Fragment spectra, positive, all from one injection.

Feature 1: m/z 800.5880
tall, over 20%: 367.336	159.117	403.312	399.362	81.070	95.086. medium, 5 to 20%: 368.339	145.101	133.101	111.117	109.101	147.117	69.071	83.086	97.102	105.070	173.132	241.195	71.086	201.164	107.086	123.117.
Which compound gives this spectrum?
Low-mass fragments fit 159.117 C12H15+, 147.117 C11H15+, 145.101 C11H13+, 133.101 C10H13+, 123.117 C9H15+, 111.117 C8H15+, 109.101 C8H13+, 107.086 C8H11+, 105.070 C8H9+, 97.102 C7H13+, 95.086 C7H11+, 83.086 C6H11+, 81.070 C6H9+, 71.086 C5H11+, 69.071 C5H9+. Retention time: 12.5 min.

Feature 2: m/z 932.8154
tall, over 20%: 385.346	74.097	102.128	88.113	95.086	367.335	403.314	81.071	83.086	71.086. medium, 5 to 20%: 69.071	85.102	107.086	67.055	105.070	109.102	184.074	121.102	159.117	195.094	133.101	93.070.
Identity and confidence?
Low-mass fragments fit 159.117 C12H15+, 133.101 C10H13+, 121.102 C9H13+, 109.102 C8H13+, 107.086 C8H11+, 105.070 C8H9+, 102.128 C6H16N+, 95.086 C7H11+, 93.070 C7H9+, 88.113 C5H14N+, 85.102 C6H13+, 83.086 C6H11+, 81.071 C6H9+, 74.097 C4H12N+, 71.086 C5H11+, 69.071 C5H9+, 67.055 C5H7+. Retention time: 14.3 min.

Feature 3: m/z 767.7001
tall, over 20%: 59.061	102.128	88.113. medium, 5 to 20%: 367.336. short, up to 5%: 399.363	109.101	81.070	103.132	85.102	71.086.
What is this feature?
Low-mass fragments fit 102.128 C6H16N+, 88.113 C5H14N+, 59.061 C2H7N2+. Retention time: 13.1 min.

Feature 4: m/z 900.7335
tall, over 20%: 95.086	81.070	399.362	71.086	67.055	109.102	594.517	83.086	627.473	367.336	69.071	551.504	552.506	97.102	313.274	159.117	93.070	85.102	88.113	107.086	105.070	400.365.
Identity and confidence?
Low-mass fragments fit 159.117 C12H15+, 109.102 C8H13+, 107.086 C8H11+, 105.070 C8H9+, 97.102 C7H13+, 95.086 C7H11+, 93.070 C7H9+, 88.113 C5H14N+, 85.102 C6H13+, 83.086 C6H11+, 81.070 C6H9+, 71.086 C5H11+, 69.071 C5H9+, 67.055 C5H7+. Retention time: 12.1 min.

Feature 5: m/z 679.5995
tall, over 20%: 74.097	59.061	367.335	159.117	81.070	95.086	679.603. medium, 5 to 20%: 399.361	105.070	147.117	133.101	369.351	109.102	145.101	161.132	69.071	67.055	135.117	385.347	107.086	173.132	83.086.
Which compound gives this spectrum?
Ion formula C46H79O3+; adduct and structure open. Another ion of the same compound would help confirm this. Retention time: 13.0 min.
Peak assignments: 67.055: C5H7+ | 69.071: C5H9+ | 81.070: C6H9+ | 83.086: C6H11+ | 95.086: C7H11+ | 105.070: C8H9+ | 107.086: C8H11+ | 109.102: C8H13+ | 133.101: C10H13+ | 135.117: C10H15+ | 145.101: C11H13+ | 147.117: C11H15+ | 159.117: C12H15+ | 161.132: C12H17+ | 173.132: C13H17+ | 367.335: C27H43+ | 369.351: C27H45+ | 385.347: C27H45O+ | 399.361: C28H47O+ | 679.603: precursor

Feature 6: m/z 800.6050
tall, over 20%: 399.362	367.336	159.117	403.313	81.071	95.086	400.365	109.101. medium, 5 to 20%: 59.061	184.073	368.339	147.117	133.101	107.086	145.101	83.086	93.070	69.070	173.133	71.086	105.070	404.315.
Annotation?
Low-mass fragments fit 173.133 C13H17+, 159.117 C12H15+, 145.101 C11H13+, 133.101 C10H13+, 109.101 C8H13+, 107.086 C8H11+, 105.070 C8H9+, 95.086 C7H11+, 93.070 C7H9+, 83.086 C6H11+, 81.071 C6H9+, 71.086 C5H11+, 69.070 C5H9+, 59.061 C2H7N2+. Retention time: 13.9 min.

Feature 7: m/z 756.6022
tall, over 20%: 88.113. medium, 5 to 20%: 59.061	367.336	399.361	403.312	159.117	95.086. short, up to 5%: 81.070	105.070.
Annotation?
Low-mass fragments fit 159.117 C12H15+, 95.086 C7H11+, 88.113 C5H14N+, 59.061 C2H7N2+. Retention time: 12.9 min.

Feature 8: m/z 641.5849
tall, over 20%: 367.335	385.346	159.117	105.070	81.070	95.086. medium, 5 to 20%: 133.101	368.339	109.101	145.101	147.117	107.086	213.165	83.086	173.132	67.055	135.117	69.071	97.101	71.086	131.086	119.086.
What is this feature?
[M+H]+ of C43H76O3; a weak lead is CCCCCCCCCCCCCCCC(=O)OC1CCC2(C)C3CCC4(C)C(C(C)CCCC(C)C)CCC4C3CC3OC32C1 or something close to it. Class: Steroids and steroid derivatives. Retention time: 12.6 min.
Ranked candidates for C43H76O3 [M+H]+: CCCCCCCCCCCCCCCC(=O)OC1CCC2(C)C3CCC4(C)C(C(C)CCCC(C)C)CCC4C3CC3OC32C1, p=21% | none of these, p=79%
Peak assignments: 67.055: C5H7+ | 69.071: C5H9+ | 71.086: C5H11+ | 81.070: C6H9+ | 83.086: C6H11+ | 95.086: C7H11+ | 97.101: C7H13+ | 105.070: C8H9+ | 107.086: C8H11+ | 109.101: C8H13+ | 119.086: C9H11+ | 131.086: C10H11+ | 133.101: C10H13+ | 135.117: C10H15+ | 145.101: C11H13+ | 147.117: C11H15+ | 159.117: C12H15+ | 173.132: C13H17+ | 213.165: C16H21+ | 367.335: C27H43+ | 385.346: C27H45O+

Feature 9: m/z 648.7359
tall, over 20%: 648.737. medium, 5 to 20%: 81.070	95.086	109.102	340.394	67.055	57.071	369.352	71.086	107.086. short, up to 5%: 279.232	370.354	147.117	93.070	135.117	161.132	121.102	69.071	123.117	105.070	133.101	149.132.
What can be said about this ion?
Formula candidates: C45H94N+, score 0.32. Low-mass fragments fit 161.132 C12H17+, 149.132 C11H17+, 147.117 C11H15+, 135.117 C10H15+, 133.101 C10H13+, 123.117 C9H15+, 121.102 C9H13+, 109.102 C8H13+, 107.086 C8H11+, 105.070 C8H9+, 95.086 C7H11+, 93.070 C7H9+, 81.070 C6H9+, 71.086 C5H11+, 69.071 C5H9+, 67.055 C5H7+, 57.071 C4H9+. Retention time: 12.4 min.

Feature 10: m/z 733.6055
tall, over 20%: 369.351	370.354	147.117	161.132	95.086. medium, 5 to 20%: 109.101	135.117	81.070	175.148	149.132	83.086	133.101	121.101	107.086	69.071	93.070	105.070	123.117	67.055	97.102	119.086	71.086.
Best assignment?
Formula candidates: C44H81N2O6+, score 0.08. Low-mass fragments fit 161.132 C12H17+, 149.132 C11H17+, 147.117 C11H15+, 135.117 C10H15+, 133.101 C10H13+, 123.117 C9H15+, 121.101 C9H13+, 119.086 C9H11+, 109.101 C8H13+, 107.086 C8H11+, 105.070 C8H9+, 97.102 C7H13+, 95.086 C7H11+, 93.070 C7H9+, 83.086 C6H11+, 81.070 C6H9+, 71.086 C5H11+, 69.071 C5H9+, 67.055 C5H7+. Retention time: 12.6 min.

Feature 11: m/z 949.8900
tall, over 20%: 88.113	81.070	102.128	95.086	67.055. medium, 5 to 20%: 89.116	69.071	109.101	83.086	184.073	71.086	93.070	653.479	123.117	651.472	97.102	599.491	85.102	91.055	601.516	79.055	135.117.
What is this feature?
Ion formula probably C60H118NO6+. Class: Glycerolipids. What was isolated is the M+1 isotope of that ion. Retention time: 14.0 min.

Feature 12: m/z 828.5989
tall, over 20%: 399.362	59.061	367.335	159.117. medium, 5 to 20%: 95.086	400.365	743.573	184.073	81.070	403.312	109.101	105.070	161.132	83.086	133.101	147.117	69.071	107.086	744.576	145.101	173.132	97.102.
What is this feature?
Low-mass fragments fit 159.117 C12H15+, 147.117 C11H15+, 145.101 C11H13+, 133.101 C10H13+, 109.101 C8H13+, 107.086 C8H11+, 105.070 C8H9+, 97.102 C7H13+, 95.086 C7H11+, 83.086 C6H11+, 81.070 C6H9+, 69.071 C5H9+, 59.061 C2H7N2+. Retention time: 12.0 min.

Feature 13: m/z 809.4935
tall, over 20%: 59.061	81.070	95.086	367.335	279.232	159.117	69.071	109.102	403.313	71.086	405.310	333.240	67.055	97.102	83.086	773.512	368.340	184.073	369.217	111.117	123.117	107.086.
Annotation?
Low-mass fragments fit 123.117 C9H15+, 111.117 C8H15+, 109.102 C8H13+, 107.086 C8H11+, 97.102 C7H13+, 95.086 C7H11+, 83.086 C6H11+, 81.070 C6H9+, 71.086 C5H11+, 69.071 C5H9+, 67.055 C5H7+, 59.061 C2H7N2+. Retention time: 12.6 min.

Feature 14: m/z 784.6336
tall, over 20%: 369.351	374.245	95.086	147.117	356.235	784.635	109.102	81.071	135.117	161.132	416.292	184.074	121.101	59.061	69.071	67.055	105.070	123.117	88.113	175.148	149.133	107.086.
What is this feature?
Low-mass fragments fit 161.132 C12H17+, 149.133 C11H17+, 147.117 C11H15+, 135.117 C10H15+, 123.117 C9H15+, 121.101 C9H13+, 109.102 C8H13+, 107.086 C8H11+, 105.070 C8H9+, 95.086 C7H11+, 88.113 C5H14N+, 81.071 C6H9+, 69.071 C5H9+, 67.055 C5H7+, 59.061 C2H7N2+. Retention time: 13.0 min.

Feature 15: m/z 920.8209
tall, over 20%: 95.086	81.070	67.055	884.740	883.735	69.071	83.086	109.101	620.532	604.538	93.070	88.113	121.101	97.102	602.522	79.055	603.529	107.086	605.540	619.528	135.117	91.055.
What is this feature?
Ion formula probably C57H108NO7+. What was isolated is the M+2 isotope of that ion. Retention time: 12.4 min.

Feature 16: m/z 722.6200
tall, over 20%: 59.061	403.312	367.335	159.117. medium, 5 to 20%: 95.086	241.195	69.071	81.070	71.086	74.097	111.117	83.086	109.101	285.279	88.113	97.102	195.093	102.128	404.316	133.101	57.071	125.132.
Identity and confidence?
Low-mass fragments fit 133.101 C10H13+, 125.132 C9H17+, 111.117 C8H15+, 109.101 C8H13+, 102.128 C6H16N+, 97.102 C7H13+, 95.086 C7H11+, 88.113 C5H14N+, 83.086 C6H11+, 81.070 C6H9+, 74.097 C4H12N+, 71.086 C5H11+, 69.071 C5H9+, 59.061 C2H7N2+, 57.071 C4H9+. Retention time: 13.2 min.

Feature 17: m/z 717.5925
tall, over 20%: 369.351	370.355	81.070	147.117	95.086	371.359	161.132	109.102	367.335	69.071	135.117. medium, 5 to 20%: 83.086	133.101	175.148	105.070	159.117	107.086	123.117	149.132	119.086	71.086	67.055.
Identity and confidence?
Formula candidates: C40H82N2O6P+, score 0.11. Low-mass fragments fit 159.117 C12H15+, 149.132 C11H17+, 147.117 C11H15+, 135.117 C10H15+, 133.101 C10H13+, 123.117 C9H15+, 119.086 C9H11+, 109.102 C8H13+, 107.086 C8H11+, 105.070 C8H9+, 95.086 C7H11+, 83.086 C6H11+, 81.070 C6H9+, 71.086 C5H11+, 69.071 C5H9+, 67.055 C5H7+. Retention time: 12.9 min.

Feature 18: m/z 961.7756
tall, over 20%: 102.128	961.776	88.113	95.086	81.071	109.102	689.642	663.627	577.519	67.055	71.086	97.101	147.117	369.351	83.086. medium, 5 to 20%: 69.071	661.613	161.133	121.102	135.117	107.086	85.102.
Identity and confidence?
Low-mass fragments fit 161.133 C12H17+, 147.117 C11H15+, 135.117 C10H15+, 121.102 C9H13+, 109.102 C8H13+, 107.086 C8H11+, 102.128 C6H16N+, 97.101 C7H13+, 95.086 C7H11+, 88.113 C5H14N+, 85.102 C6H13+, 83.086 C6H11+, 81.071 C6H9+, 71.086 C5H11+, 69.071 C5H9+, 67.055 C5H7+. Retention time: 14.2 min.

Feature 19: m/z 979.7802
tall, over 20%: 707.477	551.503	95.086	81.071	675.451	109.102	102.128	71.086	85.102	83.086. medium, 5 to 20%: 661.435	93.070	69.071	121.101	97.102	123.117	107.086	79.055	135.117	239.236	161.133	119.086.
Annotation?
Low-mass fragments fit 161.133 C12H17+, 135.117 C10H15+, 123.117 C9H15+, 121.101 C9H13+, 119.086 C9H11+, 109.102 C8H13+, 107.086 C8H11+, 102.128 C6H16N+, 97.102 C7H13+, 95.086 C7H11+, 93.070 C7H9+, 85.102 C6H13+, 83.086 C6H11+, 81.071 C6H9+, 79.055 C6H7+, 71.086 C5H11+, 69.071 C5H9+. Retention time: 12.3 min.

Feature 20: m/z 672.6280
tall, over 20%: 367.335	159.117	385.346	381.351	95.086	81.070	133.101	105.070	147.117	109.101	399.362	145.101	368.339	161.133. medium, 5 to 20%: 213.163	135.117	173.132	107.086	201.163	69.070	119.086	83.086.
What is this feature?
Formula candidates: C44H82NO3+, score 0.78. Under C44H82NO3+: peaks explained: 399.362 C28H47O+, 385.346 C27H45O+, 367.335 C27H43+, 213.163 C16H21+, 201.163 C15H21+, 173.132 C13H17+, 161.133 C12H17+, 159.117 C12H15+, 147.117 C11H15+, 145.101 C11H13+, 135.117 C10H15+, 133.101 C10H13+, 119.086 C9H11+, 109.101 C8H13+, 107.086 C8H11+, 105.070 C8H9+, 95.086 C7H11+, 83.086 C6H11+, 81.070 C6H9+, 69.070 C5H9+. Retention time: 12.7 min.

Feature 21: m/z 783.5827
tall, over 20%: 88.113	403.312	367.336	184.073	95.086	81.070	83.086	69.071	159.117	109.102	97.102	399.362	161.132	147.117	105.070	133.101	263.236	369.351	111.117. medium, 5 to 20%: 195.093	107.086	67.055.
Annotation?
Low-mass fragments fit 159.117 C12H15+, 133.101 C10H13+, 111.117 C8H15+, 109.102 C8H13+, 107.086 C8H11+, 105.070 C8H9+, 97.102 C7H13+, 95.086 C7H11+, 88.113 C5H14N+, 83.086 C6H11+, 81.070 C6H9+, 69.071 C5H9+, 67.055 C5H7+. Retention time: 12.7 min.

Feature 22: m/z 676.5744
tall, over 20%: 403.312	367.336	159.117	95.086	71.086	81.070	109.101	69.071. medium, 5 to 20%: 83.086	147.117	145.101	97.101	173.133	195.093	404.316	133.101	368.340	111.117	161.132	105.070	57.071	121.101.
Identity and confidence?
Formula candidates: C37H79N3O5P+, score 0.13. Low-mass fragments fit 173.133 C13H17+, 159.117 C12H15+, 145.101 C11H13+, 121.101 C9H13+, 111.117 C8H15+, 109.101 C8H13+, 105.070 C8H9+, 97.101 C7H13+, 95.086 C7H11+, 83.086 C6H11+, 81.070 C6H9+, 71.086 C5H11+, 69.071 C5H9+, 57.071 C4H9+. Retention time: 13.6 min.

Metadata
Species: Homo sapiens
Study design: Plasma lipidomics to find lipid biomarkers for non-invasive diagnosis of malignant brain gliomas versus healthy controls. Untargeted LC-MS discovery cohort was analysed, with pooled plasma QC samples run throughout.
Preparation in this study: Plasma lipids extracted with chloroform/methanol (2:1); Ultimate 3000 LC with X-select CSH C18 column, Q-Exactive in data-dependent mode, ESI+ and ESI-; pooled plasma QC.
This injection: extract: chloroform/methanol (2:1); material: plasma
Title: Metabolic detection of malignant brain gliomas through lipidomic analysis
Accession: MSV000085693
